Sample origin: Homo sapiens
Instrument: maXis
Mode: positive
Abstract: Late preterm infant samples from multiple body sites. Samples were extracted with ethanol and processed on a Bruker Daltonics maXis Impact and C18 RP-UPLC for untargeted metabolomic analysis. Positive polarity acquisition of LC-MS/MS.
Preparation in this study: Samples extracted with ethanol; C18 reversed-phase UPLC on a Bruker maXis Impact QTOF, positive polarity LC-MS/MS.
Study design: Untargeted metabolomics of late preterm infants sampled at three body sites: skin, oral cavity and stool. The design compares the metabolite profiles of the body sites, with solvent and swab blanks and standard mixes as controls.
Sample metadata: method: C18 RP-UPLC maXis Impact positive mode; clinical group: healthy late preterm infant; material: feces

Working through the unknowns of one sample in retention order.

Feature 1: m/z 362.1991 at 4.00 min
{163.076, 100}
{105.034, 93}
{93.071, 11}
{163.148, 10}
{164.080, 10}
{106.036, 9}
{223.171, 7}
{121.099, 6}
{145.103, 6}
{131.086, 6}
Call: Small ions: 131.086 C10H11+, 93.071 C7H9+.

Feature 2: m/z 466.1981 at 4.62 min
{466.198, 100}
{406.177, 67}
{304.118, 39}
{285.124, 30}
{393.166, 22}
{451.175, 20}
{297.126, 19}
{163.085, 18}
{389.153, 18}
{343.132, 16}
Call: Ion formula probably C25H28N3O6+.
Fragment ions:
  m/z 466.198 C25H28N3O6+ (precursor)
  m/z 406.177 C23H24N3O4+
  m/z 389.153 C23H21N2O4+
  m/z 304.118 C16H18NO5+
  m/z 285.124 C16H17N2O3+
Candidates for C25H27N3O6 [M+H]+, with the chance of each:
  Uroerythrin, C=CC1=C(C)C(=O)N=C1C=c1[nH]c(=Cc2[nH]c(O)c(C)c2CCC(=O)O)c(CCC(=O)O)c1C (23%)
  C=CC1=C(C)C(=O)NC1=Cc1[nH]c(C=C2NC(=O)C(C)=C2CCC(=O)O)c(CCC(=O)O)c1C (6%)
  C=CC1=C(C)C(C=c2[nH]c(=Cc3[nH]c(O)c(C)c3CCC(=O)O)c(CCC(=O)O)c2C)=NC1=O (6%)
  C=CC1=C(C)C(=Cc2[nH]c(C=C3NC(=O)C(C)=C3CCC(=O)O)c(CCC(=O)O)c2C)NC1=O (6%)
  C=Cc1c(C=c2[nH]c(=CC3=NC(=O)C(C)=C3CCC(=O)O)c(CCC(=O)O)c2C)[nH]c(O)c1C (4%)
  none of these (55%)

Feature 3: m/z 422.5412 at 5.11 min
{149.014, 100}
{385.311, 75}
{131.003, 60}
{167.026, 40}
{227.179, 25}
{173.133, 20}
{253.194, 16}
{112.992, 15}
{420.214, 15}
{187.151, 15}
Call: Small ions: 173.133 C13H17+.

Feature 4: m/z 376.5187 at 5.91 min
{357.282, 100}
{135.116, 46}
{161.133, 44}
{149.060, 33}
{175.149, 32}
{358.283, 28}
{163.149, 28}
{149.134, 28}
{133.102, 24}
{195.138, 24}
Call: Small ions: 163.149 C12H19+, 161.133 C12H17+, 149.134 C11H17+, 133.102 C10H13+.

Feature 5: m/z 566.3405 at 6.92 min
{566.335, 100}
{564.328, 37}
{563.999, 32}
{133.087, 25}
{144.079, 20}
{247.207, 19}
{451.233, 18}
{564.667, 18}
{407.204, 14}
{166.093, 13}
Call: Not annotated.

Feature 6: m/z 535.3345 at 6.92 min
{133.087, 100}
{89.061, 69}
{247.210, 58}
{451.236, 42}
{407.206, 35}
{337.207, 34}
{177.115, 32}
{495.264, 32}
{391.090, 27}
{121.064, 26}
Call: Small ions: 89.061 C4H9O2+. Possible markers: 89.061 (polyethylene glycol unit).

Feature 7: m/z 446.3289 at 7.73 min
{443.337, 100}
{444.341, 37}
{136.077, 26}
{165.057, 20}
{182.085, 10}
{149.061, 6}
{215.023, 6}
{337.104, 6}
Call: Ion formula C27H44NO4+; adduct and structure open. Much of the strong signal is not assigned to this ion.

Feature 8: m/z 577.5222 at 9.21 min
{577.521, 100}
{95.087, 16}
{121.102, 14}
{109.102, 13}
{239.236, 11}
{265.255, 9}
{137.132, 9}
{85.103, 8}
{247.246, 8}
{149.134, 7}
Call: Ion formula probably C37H69O4+.
Fragment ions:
  m/z 577.521 C37H69O4+ (precursor)
  m/z 265.255 C18H33O+
  m/z 239.236 C16H31O+
  m/z 149.134 C11H17+
  m/z 137.132 C10H17+
  m/z 121.102 C9H13+
  m/z 109.102 C8H13+
  m/z 95.087 C7H11+
  m/z 85.103 C6H13+

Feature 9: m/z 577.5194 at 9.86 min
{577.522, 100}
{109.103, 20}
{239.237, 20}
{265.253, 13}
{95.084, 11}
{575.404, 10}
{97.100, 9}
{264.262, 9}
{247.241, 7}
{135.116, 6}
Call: Ion formula probably C37H69O4+.
Fragment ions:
  m/z 577.522 C37H69O4+ (precursor)
  m/z 265.253 C18H33O+
  m/z 247.241 C18H31+
  m/z 239.237 C16H31O+
  m/z 135.116 C10H15+
  m/z 109.103 C8H13+
